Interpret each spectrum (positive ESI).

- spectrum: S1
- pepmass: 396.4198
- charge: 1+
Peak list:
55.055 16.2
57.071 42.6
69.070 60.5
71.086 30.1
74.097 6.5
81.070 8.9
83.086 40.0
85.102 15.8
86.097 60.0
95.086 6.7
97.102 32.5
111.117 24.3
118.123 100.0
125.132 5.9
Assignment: Likely formula C26H53NO ([M+H]+, ion C26H54NO+). Likely class: Prenol lipids. Confidence 0.72. RT 730 s.
Fragment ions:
55.055: C4H7+
57.071: C4H9+
69.070: C5H9+
71.086: C5H11+
74.097: C4H12N+
81.070: C6H9+
83.086: C6H11+
85.102: C6H13+
86.097: C5H12N+
95.086: C7H11+
97.102: C7H13+
111.117: C8H15+
118.123: C6H16NO+
125.132: C9H17+

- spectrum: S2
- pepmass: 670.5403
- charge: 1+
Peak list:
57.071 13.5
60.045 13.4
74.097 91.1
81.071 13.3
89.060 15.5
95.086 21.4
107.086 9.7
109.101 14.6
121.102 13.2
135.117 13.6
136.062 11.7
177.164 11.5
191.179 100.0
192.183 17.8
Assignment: Tentative composition C42H72NO5+. Confidence 0.61. RT 726 s.
Fragment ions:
57.071: C4H9+
81.071: C6H9+
95.086: C7H11+
107.086: C8H11+
109.101: C8H13+
177.164: C13H21+
191.179: C14H23+

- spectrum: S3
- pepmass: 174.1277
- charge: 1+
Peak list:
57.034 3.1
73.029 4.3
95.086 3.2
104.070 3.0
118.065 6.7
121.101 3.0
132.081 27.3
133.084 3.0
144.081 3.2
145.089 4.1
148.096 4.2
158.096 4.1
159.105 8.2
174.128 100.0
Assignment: [M+H]+ of C12H15N, probably 2,2,4-Trimethyl-1,2-dihydroquinoline, CC1=CC(C)(C)Nc2ccccc21. Likely class: Quinolines and derivatives. Confidence 0.72. RT 727 s.
Fragment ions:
95.086: C7H11+ (loss of C5H5N)
118.065: C8H8N+ (loss of C4H8)
132.081: C9H10N+ (loss of C3H6)
144.081: C10H10N+ (loss of C2H6)
158.096: C11H12N+ (loss of CH4)
159.105: C11H13N+•
174.128: precursor
Structure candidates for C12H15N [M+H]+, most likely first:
0.72 2,2,4-Trimethyl-1,2-dihydroquinoline, CC1=CC(C)(C)Nc2ccccc21
0.28 none of these

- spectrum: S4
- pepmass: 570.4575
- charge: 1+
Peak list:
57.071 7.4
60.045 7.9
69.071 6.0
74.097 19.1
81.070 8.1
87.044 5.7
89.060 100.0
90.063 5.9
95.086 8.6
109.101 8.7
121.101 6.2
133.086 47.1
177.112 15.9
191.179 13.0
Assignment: Tentative composition C29H64NO9+. Likely class: Organooxygen compounds. Confidence 0.83. RT 727 s.
Fragment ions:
57.071: C4H9+
69.071: C5H9+
81.070: C6H9+
87.044: C4H7O2+
89.060: C4H9O2+
95.086: C7H11+
109.101: C8H13+
177.112: C8H17O4+
Structure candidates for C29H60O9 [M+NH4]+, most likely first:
0.18 CCCCCCCCCCCCCOCCOCCOCCOCCOCCOCCOCCOCCO
0.82 none of these

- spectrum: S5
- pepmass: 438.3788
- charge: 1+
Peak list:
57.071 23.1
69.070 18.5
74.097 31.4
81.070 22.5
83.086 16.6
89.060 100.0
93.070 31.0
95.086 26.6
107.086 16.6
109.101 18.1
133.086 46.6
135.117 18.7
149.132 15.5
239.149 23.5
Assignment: Ion formula C23H52NO6+; adduct and structure open. Likely class: Organooxygen compounds. A better scan would help confirm this. Confidence 0.95. RT 728 s.
Fragment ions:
57.071: C4H9+
69.070: C5H9+
81.070: C6H9+
83.086: C6H11+
93.070: C7H9+
95.086: C7H11+
107.086: C8H11+
109.101: C8H13+
149.132: C11H17+
239.149: C10H23O6+

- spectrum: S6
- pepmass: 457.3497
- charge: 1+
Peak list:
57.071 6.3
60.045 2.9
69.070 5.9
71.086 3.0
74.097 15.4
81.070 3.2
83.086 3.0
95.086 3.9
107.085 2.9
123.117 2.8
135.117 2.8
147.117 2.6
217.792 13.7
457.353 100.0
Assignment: Likely formula C24H50O6 ([M+Na]+, ion C24H50NaO6+). Another ion of the same compound would help confirm this. Confidence 0.82. RT 725 s.
Fragment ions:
57.071: C4H9+
69.070: C5H9+
71.086: C5H11+
81.070: C6H9+
83.086: C6H11+
95.086: C7H11+
107.085: C8H11+
457.353: precursor

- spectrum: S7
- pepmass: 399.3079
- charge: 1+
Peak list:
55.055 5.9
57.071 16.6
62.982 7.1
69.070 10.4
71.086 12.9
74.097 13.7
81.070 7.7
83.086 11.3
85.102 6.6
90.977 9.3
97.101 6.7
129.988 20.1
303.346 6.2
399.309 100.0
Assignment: Small ions: 97.101 C7H13+, 83.086 C6H11+, 81.070 C6H9+, 74.097 C4H12N+, 69.070 C5H9+. RT 725 s.

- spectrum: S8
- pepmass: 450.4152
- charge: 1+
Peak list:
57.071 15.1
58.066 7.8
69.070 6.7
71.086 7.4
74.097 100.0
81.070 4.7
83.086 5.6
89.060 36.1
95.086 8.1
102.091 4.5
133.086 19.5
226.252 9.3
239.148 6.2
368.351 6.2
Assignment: Tentative composition C25H56NO5+. Confidence 0.66. RT 725 s.
Fragment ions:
57.071: C4H9+
69.070: C5H9+
71.086: C5H11+
81.070: C6H9+
83.086: C6H11+
95.086: C7H11+

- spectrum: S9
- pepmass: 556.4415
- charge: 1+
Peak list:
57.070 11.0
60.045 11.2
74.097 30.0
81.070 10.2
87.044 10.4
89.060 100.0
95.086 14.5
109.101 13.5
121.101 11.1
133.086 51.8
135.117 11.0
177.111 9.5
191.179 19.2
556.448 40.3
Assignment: Tentative composition C28H62NO9+. Confidence 0.85. RT 727 s.
Fragment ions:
57.070: C4H9+
81.070: C6H9+
87.044: C4H7O2+
89.060: C4H9O2+
95.086: C7H11+
109.101: C8H13+
177.111: C8H17O4+
191.179: C14H23+
556.448: precursor

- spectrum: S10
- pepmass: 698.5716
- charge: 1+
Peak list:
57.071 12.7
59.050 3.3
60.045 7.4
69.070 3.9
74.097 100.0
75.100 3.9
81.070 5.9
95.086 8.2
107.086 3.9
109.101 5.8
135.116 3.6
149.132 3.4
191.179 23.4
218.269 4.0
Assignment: Candidate ion formulas, none certain: C44H76NO5+ (66% of fragment height). If C44H76NO5+: assigned ions: 191.179 C14H23+, 109.101 C8H13+, 95.086 C7H11+, 81.070 C6H9+, 57.071 C4H9+. RT 725 s.

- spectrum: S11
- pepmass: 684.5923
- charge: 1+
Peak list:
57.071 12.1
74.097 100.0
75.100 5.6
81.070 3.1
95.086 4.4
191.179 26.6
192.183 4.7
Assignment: Tentative composition C44H78NO4+. Confidence 0.59. RT 729 s.
Fragment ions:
57.071: C4H9+
95.086: C7H11+
191.179: C14H23+

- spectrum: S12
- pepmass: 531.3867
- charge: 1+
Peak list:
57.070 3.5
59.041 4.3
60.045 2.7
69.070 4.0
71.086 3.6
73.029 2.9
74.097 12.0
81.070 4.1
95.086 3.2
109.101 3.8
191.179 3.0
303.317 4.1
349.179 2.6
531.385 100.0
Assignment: Likely formula C27H56O8 ([M+Na]+, ion C27H56NaO8+). Likely class: Organooxygen compounds. Another ion of the same compound would help confirm this. Confidence 0.90. RT 728 s.
Fragment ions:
57.070: C4H9+
69.070: C5H9+
71.086: C5H11+
73.029: C3H5O2+
81.070: C6H9+
95.086: C7H11+
109.101: C8H13+
191.179: C14H23+
531.385: precursor

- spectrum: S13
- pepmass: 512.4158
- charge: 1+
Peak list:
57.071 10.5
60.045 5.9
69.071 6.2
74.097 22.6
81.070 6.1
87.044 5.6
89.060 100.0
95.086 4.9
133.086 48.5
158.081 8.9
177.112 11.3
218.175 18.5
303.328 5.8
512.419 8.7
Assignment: Tentative composition C26H58NO8+. Likely class: Organooxygen compounds. Confidence 0.89. RT 728 s.
Fragment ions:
57.071: C4H9+
69.071: C5H9+
81.070: C6H9+
87.044: C4H7O2+
89.060: C4H9O2+
95.086: C7H11+
158.081: C7H12NO3+
177.112: C8H17O4+
218.175: C11H24NO3+
512.419: precursor

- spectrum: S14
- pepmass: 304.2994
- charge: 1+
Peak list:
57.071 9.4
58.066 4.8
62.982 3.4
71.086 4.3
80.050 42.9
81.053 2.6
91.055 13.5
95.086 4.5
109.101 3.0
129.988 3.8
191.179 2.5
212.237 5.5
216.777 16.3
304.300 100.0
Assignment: Tentatively Benzododecinium, CCCCCCCCCCCC[N+](C)(C)Cc1ccccc1 or a related isomer (C21H38N, [M]+). Confidence 0.67. RT 729 s.
Fragment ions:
57.071: C4H9+
58.066: C3H8N+
71.086: C5H11+
80.050: C5H6N+
91.055: C7H7+
95.086: C7H11+
109.101: C8H13+
191.179: C14H23+
212.237: C14H30N+ (loss of C7H8)
304.300: precursor
Structure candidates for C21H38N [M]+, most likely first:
0.67 Benzododecinium, CCCCCCCCCCCC[N+](C)(C)Cc1ccccc1
0.06 Cetylpyridinium, CCCCCCCCCCCCCCCC[n+]1ccccc1
0.27 none of these

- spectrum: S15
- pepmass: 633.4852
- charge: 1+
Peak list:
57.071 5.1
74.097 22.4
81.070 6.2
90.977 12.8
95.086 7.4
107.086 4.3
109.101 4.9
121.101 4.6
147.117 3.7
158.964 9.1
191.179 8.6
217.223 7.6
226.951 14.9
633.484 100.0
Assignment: Likely formula C40H66O4 ([M+Na]+, ion C40H66NaO4+). Another ion of the same compound would help confirm this. Confidence 0.89. RT 728 s.
Fragment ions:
57.071: C4H9+
81.070: C6H9+
95.086: C7H11+
107.086: C8H11+
109.101: C8H13+
191.179: C14H23+
633.484: precursor

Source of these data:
Source given for the study: environmental samples
MS platform: Q Exactive HF
Preparation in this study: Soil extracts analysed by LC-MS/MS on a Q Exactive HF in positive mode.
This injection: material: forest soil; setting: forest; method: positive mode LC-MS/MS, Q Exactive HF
Data set: Tuebingen Forest Soil Meta-Metabolome
Tags: Soil, Meta-Metabolome
MassIVE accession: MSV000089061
